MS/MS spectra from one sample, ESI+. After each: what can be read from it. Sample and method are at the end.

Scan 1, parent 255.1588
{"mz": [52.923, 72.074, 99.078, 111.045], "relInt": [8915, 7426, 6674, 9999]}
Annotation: Tentative composition C14H23O4+. A better scan would help confirm this. Some main peaks are unassigned, so the spectrum may be mixed. The spectrum may be mixed. It comes off at 463 s. Collision energy 30.

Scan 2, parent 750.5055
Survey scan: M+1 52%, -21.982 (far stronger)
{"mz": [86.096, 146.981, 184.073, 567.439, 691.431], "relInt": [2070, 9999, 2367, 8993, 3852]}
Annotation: C40H74NNaO8P+; most likely C40H74NO8P as [M+Na]+. No structure assigned. Class: Glycerophospholipids. A better scan would help confirm this. Confidence 0.89. It comes off at 465 s. Collision energy 30.

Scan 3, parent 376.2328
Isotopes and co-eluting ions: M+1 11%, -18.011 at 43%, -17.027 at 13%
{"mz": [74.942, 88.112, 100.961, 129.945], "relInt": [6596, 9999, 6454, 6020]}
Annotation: Tentative composition C18H34NO7+. A better scan would help confirm this. Some main peaks are unassigned, so the spectrum may be mixed. It comes off at 464 s. Collision energy 30.

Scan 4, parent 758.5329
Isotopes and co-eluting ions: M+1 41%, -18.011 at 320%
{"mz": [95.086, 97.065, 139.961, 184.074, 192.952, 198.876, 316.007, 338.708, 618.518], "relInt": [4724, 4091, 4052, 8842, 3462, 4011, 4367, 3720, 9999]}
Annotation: Fragment formulas: 184.074 C5H15NO4P+, 97.065 C6H9O+, 95.086 C7H11+. Tentative composition C41H77NO9P+. It comes off at 463 s. Collision energy 30.

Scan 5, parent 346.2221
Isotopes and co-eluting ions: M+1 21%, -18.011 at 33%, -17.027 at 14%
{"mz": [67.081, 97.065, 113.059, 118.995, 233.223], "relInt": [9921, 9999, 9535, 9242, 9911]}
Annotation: Tentative composition C17H32NO6+. A better scan would help confirm this. Some main peaks are unassigned, so the spectrum may be mixed. It comes off at 464 s. Collision energy 30.

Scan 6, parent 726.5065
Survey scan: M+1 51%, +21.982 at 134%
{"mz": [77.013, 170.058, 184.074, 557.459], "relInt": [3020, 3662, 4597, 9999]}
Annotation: Fragments: 184.074 C5H15NO4P+, 170.058 C4H13NO4P+. C40H73NO8P+; most likely C40H72NO8P as [M+H]+. No structure assigned. Class: Glycerophospholipids. Confidence 0.72. It comes off at 464 s. Collision energy 30.
Ranked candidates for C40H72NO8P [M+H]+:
0.18 CCC=CCC=CCC=CCC=CCCCCC(=O)OC(COC(=O)CCCCCCCCCCCCCC)COP(=O)(O)OCCN(C)C
0.10 CCC=CCC=CCC=CCC=CCCCCC(=O)OCC(COP(=O)(O)OCCN(C)C)OC(=O)CCCCCCCCCCCCCC
0.72 something else

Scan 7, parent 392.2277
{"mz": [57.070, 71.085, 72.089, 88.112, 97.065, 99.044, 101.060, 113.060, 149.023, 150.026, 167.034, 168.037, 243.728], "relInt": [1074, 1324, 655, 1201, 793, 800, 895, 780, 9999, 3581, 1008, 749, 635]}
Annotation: Tentative composition C18H34NO8+. This spectrum alone may not be enough to confirm it. Confidence 0.73. The spectrum may be mixed. It comes off at 462 s. Collision energy 30.

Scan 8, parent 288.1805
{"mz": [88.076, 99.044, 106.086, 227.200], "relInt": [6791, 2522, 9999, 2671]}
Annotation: Composition C14H26NO5+; not identified further. A better scan would help confirm this. Confidence 0.96. The spectrum may be mixed. It comes off at 465 s. Collision energy 30.

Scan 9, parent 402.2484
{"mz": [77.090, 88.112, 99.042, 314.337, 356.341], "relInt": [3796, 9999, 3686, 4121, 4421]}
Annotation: Tentative composition C20H36NO7+. This ion alone may not settle the call. Some main peaks are unassigned, so the spectrum may be mixed. The spectrum may be mixed. It comes off at 463 s. Collision energy 30.

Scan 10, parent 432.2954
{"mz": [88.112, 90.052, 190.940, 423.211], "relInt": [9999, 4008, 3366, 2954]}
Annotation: Tentative composition C22H42NO7+. A better scan would help confirm this. The spectrum may be mixed. It comes off at 465 s. Collision energy 30.

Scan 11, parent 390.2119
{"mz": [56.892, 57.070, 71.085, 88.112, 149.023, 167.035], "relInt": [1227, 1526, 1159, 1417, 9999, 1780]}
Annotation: Low-mass fragments fit 88.112 C5H14N+, 71.085 C5H11+, 57.070 C4H9+. The spectrum may be mixed. It comes off at 463 s. Collision energy 30.

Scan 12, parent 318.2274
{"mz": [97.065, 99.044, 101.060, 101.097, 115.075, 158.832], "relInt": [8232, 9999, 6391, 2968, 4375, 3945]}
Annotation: Tentative composition C16H32NO5+. A better scan would help confirm this. Confidence 0.88. The spectrum may be mixed. It comes off at 468 s. Collision energy 30.

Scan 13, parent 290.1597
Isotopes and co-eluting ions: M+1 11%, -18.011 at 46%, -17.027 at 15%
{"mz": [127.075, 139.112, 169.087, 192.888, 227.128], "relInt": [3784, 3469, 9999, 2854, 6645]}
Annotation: C13H24NO6+; most likely C13H20O6 as [M+NH4]+. No structure assigned. A better scan would help confirm this. Confidence 0.79. It comes off at 465 s. Collision energy 30.

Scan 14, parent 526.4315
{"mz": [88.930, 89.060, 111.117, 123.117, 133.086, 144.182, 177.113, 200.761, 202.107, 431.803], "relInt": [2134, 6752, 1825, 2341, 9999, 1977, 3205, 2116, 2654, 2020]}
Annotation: Fragments: 202.107 C9H16NO4+, 123.117 C9H15+, 111.117 C8H15+. Tentative composition C27H60NO8+. Confidence 0.55. The spectrum may be mixed. It comes off at 464 s. Collision energy 30.

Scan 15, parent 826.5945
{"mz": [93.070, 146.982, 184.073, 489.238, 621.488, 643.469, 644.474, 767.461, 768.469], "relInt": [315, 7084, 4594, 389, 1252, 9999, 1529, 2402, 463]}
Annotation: Probably PC 38:4;O, C46H84NO9P, as [M+H]+. A better scan would help confirm this. Confidence 0.72. The spectrum may be mixed. It comes off at 465 s. Collision energy 30.

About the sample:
Source: Caenorhabditis elegans
Instrument: Thermo Orbitrap ID-X Tribrid
Study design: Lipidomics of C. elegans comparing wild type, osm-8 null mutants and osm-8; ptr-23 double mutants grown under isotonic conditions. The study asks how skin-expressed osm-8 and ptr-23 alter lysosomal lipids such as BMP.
Method: positive mode lipidomics, C18
Genotype: wild type
Time: day 1 adult
Material: whole worms (day 1 adults)
Medium: NGM plates with OP50, 51 mM NaCl
Title: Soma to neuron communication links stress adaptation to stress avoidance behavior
